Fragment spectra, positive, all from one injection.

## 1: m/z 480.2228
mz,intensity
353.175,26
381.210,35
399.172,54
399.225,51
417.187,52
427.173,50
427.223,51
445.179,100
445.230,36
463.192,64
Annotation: Unassigned. Eluted at 7.0 min.

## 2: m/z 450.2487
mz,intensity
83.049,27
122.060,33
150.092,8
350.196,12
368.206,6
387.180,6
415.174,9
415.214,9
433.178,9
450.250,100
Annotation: Ion formula probably C24H36NO7+. This scan alone may not settle the call. Confidence 0.88. Eluted at 7.3 min.
Fragment ions: 83.049: C5H7O+ | 150.092: C9H12NO+ | 350.196: C19H28NO5+ | 368.206: C19H30NO6+ (loss of C5H6O) | 387.180: C22H27O6+ (loss of C2H9NO) | 450.250: precursor

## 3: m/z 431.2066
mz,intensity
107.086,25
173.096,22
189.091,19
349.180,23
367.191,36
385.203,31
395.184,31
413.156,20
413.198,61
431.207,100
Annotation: Likely formula C24H30O7 ([M+H]+, ion C24H31O7+). Confidence 0.86. Eluted at 7.2 min.
Fragment ions: 107.086: C8H11+ | 173.096: C12H13O+ | 189.091: C12H13O2+ | 349.180: C23H25O3+ (loss of CH6O4) | 367.191: C23H27O4+ (loss of CH2O2 + H2O) | 395.184: C24H27O5+ (loss of 2 H2O) | 431.207: precursor

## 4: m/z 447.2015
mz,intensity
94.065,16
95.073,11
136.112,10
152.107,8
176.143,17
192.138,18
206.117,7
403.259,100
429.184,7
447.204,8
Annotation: Ion formula C24H31O8+; adduct and structure open. This scan alone may not settle the call. Some main peaks are unassigned, so the spectrum may be mixed. Eluted at 7.2 min.

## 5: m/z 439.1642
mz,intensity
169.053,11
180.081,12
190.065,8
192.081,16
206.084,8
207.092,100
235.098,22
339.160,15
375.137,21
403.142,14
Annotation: Likely formula C22H23ClN6O2 ([M+H]+, ion C22H24ClN6O2+). Confidence 0.98. Eluted at 7.0 min.
Fragment ions: 169.053: C8H10ClN2+ | 180.081: C13H10N+ | 190.065: C14H8N+ | 192.081: C14H10N+ | 207.092: C14H11N2+ | 235.098: C14H11N4+ | 339.160: C22H19N4+ | 403.142: C22H20ClN6+ (loss of 2 H2O)
Ranked candidates for C22H23ClN6O2 [M+H]+: CCCC(O)c1nc(Cl)c(CO)n1Cc1ccc(-c2ccccc2-c2nn[nH]n2)cc1 (16%) | CC(O)CCc1nc(Cl)c(CO)n1Cc1ccc(-c2ccccc2-c2nn[nH]n2)cc1 (14%) | none of these (70%)

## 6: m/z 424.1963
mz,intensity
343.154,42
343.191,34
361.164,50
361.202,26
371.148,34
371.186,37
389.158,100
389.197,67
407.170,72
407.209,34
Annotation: Likely formula C21H26O8 ([M+NH4]+, ion C21H30NO8+). Confidence 0.81. Eluted at 6.8 min.
Fragment ions: 343.154: C20H23O5+ (loss of CH7NO3) | 361.164: C20H25O6+ (loss of CH5NO2) | 371.148: C21H23O6+ (loss of 2 H2O + NH3) | 389.158: C21H25O7+ (loss of H2O + NH3) | 407.170: C21H27O8+ (loss of NH3)

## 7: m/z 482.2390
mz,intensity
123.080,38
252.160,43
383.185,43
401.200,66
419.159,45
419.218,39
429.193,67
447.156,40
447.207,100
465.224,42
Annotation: Ion formula C24H36NO9+; adduct and structure open. Confidence 0.98. Eluted at 6.7 min.
Fragment ions: 123.080: C8H11O+ | 252.160: C14H22NO3+ | 383.185: C23H27O5+ (loss of CH9NO4)

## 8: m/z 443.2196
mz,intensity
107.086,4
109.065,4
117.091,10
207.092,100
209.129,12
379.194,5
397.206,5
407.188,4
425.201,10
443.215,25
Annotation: Ion formula probably C25H27N6O2+. This ion alone may not settle the call. Confidence 0.63. Eluted at 6.9 min.
Fragment ions: 109.065: C7H9O+ | 117.091: C6H13O2+ | 207.092: C14H11N2+ | 209.129: C11H17N2O2+ | 443.215: precursor

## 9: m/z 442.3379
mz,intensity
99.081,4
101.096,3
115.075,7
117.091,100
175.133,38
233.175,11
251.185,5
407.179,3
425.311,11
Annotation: Likely PPG (7), CC(O)COC(C)COC(C)COC(C)COC(C)COC(C)COC(C)CO (C21H44O8, [M+NH4]+). Confidence 0.76. Eluted at 7.0 min.
Fragment ions: 115.075: C6H11O2+ | 117.091: C6H13O2+ | 175.133: C9H19O3+ | 233.175: C12H25O4+ | 251.185: C12H27O5+ | 425.311: C21H45O8+ (loss of NH3)
Ranked candidates for C21H44O8 [M+NH4]+: PPG (7), CC(O)COC(C)COC(C)COC(C)COC(C)COC(C)COC(C)CO (76%) | CC(O)COCC(C)OCC(C)OCC(C)OCC(C)OCC(C)OCC(C)O (4%) | none of these (20%)

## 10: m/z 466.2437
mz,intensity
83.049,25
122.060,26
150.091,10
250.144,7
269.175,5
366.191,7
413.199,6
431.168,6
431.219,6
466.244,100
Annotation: Ion formula probably C24H36NO8+. Confidence 0.80. Eluted at 6.6 min.
Fragment ions: 83.049: C5H7O+ | 122.060: C7H8NO+ | 150.091: C9H12NO+ | 250.144: C14H20NO3+ | 269.175: C15H25O4+ | 366.191: C19H28NO6+ | 466.244: precursor

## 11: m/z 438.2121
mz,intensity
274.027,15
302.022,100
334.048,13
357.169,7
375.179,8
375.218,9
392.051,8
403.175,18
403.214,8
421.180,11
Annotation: Likely formula C22H28O8 ([M+NH4]+, ion C22H32NO8+). Some main peaks are unassigned, so the spectrum may be mixed. Eluted at 7.1 min.

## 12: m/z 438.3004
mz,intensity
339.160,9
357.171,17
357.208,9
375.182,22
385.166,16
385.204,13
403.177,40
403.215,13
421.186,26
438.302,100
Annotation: Unknown. Eluted at 6.9 min.

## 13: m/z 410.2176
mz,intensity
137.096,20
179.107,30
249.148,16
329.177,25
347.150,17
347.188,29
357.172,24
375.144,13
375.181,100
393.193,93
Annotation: Ion formula C21H32NO7+; adduct and structure open. This scan alone may not settle the call. Eluted at 7.0 min.

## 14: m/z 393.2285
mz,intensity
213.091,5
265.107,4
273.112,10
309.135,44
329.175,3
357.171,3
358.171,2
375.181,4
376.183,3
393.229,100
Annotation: No confident match or formula. Eluted at 6.7 min.

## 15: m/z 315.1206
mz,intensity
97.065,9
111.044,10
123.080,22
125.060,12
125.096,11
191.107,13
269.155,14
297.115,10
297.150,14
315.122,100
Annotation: Ion formula probably C16H20NaO5+. Confidence 0.55. Eluted at 6.9 min.
Fragment ions: 97.065: C6H9O+ | 111.044: C6H7O2+ | 123.080: C8H11O+ | 125.060: C7H9O2+ | 125.096: C8H13O+ | 191.107: C12H15O2+ | 315.122: precursor

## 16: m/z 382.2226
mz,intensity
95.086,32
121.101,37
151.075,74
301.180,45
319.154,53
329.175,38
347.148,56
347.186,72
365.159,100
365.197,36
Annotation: Likely formula C20H28O6 ([M+NH4]+, ion C20H32NO6+). Confidence 0.94. Eluted at 6.9 min.
Fragment ions: 95.086: C7H11+ | 121.101: C9H13+ | 151.075: C9H11O2+ | 301.180: C19H25O3+ (loss of CH7NO3) | 319.154: C18H23O5+ (loss of C2H9NO) | 329.175: C20H25O4+ (loss of 2 H2O + NH3) | 347.186: C20H27O5+ (loss of H2O + NH3)

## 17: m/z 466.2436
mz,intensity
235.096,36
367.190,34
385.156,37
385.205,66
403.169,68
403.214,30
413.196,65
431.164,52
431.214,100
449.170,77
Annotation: Likely formula C24H32O8 ([M+NH4]+, ion C24H36NO8+). Confidence 0.93. Eluted at 7.1 min.
Fragment ions: 235.096: C13H15O4+ | 367.190: C23H27O4+ (loss of CH9NO4) | 413.196: C24H29O6+ (loss of 2 H2O + NH3)

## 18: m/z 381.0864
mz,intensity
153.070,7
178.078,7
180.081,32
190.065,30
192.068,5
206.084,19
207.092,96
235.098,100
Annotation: Tentatively O=C(O)c1c(Cl)ncn1Cc1ccc(-c2ccccc2-c2nn[nH]n2)cc1 or a related isomer (C18H13ClN6O2, [M+H]+). Confidence 0.51. Eluted at 6.6 min.
Fragment ions: 153.070: C12H9+ | 180.081: C13H10N+ | 190.065: C14H8N+ | 206.084: C14H10N2+• | 207.092: C14H11N2+ | 235.098: C14H11N4+
Ranked candidates for C18H13ClN6O2 [M+H]+: O=C(O)c1c(Cl)ncn1Cc1ccc(-c2ccccc2-c2nn[nH]n2)cc1 (18%) | O=c1[nH]c(=O)n(Cc2ccc(-c3ccccc3-c3nn[nH]n3)cc2)cc1Cl (in silico) (3%) | none of these (79%)

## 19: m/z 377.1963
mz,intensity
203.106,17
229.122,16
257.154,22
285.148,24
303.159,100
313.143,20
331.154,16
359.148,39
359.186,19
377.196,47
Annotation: Likely formula C21H28O6 ([M+H]+, ion C21H29O6+). Confidence 0.81. Eluted at 6.6 min.
Fragment ions: 203.106: C13H15O2+ | 229.122: C15H17O2+ | 257.154: C17H21O2+ | 285.148: C18H21O3+ (loss of C3H8O3) | 303.159: C18H23O4+ (loss of C3H6O2) | 313.143: C19H21O4+ (loss of C2H8O2) | 331.154: C19H23O5+ (loss of C2H6O) | 359.186: C21H27O5+ (loss of H2O) | 377.196: precursor
Ranked candidates for C21H28O6 [M+H]+: C=C(C)C1CC=C(C(=O)OCC)CC(=O)CC2(C)CC(=O)C(CC(=O)C1)O2 (7%) | COC1=C(C)C2CC(=O)OC3CC4C(C)CC(=O)C(O)C4(C)C(C1=O)C32C (3%) | none of these (90%)

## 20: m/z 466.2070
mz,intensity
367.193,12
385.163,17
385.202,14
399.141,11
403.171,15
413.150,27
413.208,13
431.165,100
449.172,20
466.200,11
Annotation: Ion formula C23H32NO9+; adduct and structure open. This scan alone may not settle the call. Eluted at 6.7 min.

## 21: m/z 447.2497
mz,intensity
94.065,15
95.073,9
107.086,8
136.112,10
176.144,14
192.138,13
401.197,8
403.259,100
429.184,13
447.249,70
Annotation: Losses from the precursor: CO2 to 403.259. Small ions: 136.112 C9H14N+, 107.086 C8H11+, 94.065 C6H8N+. Ranked ion formulas (unconfirmed): C24H35N2O6+, score 0.37. Eluted at 7.2 min.

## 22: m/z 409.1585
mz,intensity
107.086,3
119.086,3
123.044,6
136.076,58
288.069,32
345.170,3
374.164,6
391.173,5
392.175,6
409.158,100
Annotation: Small ions: 136.076 C8H10NO+, 123.044 C7H7O2+, 119.086 C9H11+, 107.086 C8H11+. Ranked ion formulas (unconfirmed): C23H25N2O3S+, score 0.46. Eluted at 6.9 min.

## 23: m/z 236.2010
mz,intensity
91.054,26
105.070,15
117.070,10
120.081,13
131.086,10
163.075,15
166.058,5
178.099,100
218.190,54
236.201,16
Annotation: Likely formula C15H25NO ([M+H]+, ion C15H26NO+). Class: Benzene and substituted derivatives. Confidence 0.97. Eluted at 6.9 min.
Fragment ions: 91.054: C7H7+ | 105.070: C8H9+ | 117.070: C9H9+ | 120.081: C8H10N+ | 218.190: C15H24N+ (loss of H2O) | 236.201: precursor

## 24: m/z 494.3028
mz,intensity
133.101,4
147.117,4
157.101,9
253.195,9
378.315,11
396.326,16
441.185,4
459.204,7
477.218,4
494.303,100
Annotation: Losses from the precursor: H3PO4 to 396.326. Small ions: 157.101 C12H13+, 147.117 C11H15+, 133.101 C10H13+. Eluted at 6.8 min.

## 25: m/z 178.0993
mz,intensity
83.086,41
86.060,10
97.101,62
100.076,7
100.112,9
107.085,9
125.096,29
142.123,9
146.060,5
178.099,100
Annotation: Tentatively 8-chlorooctanamide, NC(=O)CCCCCCCCl (C8H16ClNO, [M+H]+). Confidence 0.64. Eluted at 6.7 min.
Fragment ions: 83.086: C6H11+ (loss of C2H6ClNO) | 86.060: C4H8NO+ (loss of C4H9Cl) | 97.101: C7H13+ (loss of CH4ClNO) | 100.076: C5H10NO+ (loss of C3H7Cl) | 100.112: C6H14N+ (loss of C2H3ClO) | 142.123: C8H16NO+ (loss of HCl) | 178.099: precursor
Ranked candidates for C8H16ClNO [M+H]+: 8-chlorooctanamide, NC(=O)CCCCCCCCl (64%) | none of these (36%)

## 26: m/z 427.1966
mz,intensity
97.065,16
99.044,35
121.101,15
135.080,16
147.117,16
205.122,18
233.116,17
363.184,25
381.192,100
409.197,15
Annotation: Ion formula probably C21H31O9+. Confidence 0.82. Eluted at 7.1 min.
Fragment ions: 97.065: C6H9O+ | 99.044: C5H7O2+ | 121.101: C9H13+ | 135.080: C9H11O+ | 147.117: C11H15+ | 205.122: C13H17O2+ | 381.192: C20H29O7+ (loss of CH2O2)

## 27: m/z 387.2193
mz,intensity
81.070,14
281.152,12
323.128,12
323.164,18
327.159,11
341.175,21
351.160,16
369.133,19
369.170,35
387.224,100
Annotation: Small ions: 81.070 C6H9+. Eluted at 6.6 min.

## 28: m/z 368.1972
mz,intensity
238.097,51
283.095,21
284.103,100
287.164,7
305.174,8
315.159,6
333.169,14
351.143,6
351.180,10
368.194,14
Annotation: Ion formula probably C21H26N3O3+. Confidence 0.84. Eluted at 6.7 min.
Fragment ions: 238.097: C14H12N3O+ | 283.095: C15H13N3O3+• | 284.103: C15H14N3O3+ (loss of C6H12) | 287.164: C18H23O3+ (loss of C3H3N3) | 368.194: precursor

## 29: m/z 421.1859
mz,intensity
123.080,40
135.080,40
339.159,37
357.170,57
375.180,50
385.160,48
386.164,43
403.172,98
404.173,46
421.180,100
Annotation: Losses from the precursor: CH2O2 to 375.180, CH2O2 + H2O to 357.170. Small ions: 135.080 C9H11O+, 123.080 C8H11O+. Eluted at 6.7 min.

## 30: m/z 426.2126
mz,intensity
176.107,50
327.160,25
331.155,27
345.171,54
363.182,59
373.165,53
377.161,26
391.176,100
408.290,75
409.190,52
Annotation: Ion formula probably C21H32NO8+. This scan alone may not settle the call. Confidence 0.87. Eluted at 6.6 min.
Fragment ions: 176.107: C11H14NO+ | 327.160: C20H23O4+ (loss of CH9NO4) | 345.171: C20H25O5+ (loss of CH7NO3) | 363.182: C20H27O6+ (loss of CH5NO2) | 373.165: C21H25O6+ (loss of 2 H2O + NH3) | 391.176: C21H27O7+ (loss of H2O + NH3)

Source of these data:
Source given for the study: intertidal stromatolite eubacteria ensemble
MS platform: Q Exactive
Study design: Dissolved organic matter in water from an intertidal stromatolite barrage pool was profiled at ten flagged sites over two days. The data pair with extracts of stromatolite substrate cores from the same site. Site S9 is marine water.
Sample metadata: setting: stromatolite barrage pool; method: C18 reverse phase, positive ESI, Q Exactive; site: S1; material: pool water (dissolved organic matter)
Data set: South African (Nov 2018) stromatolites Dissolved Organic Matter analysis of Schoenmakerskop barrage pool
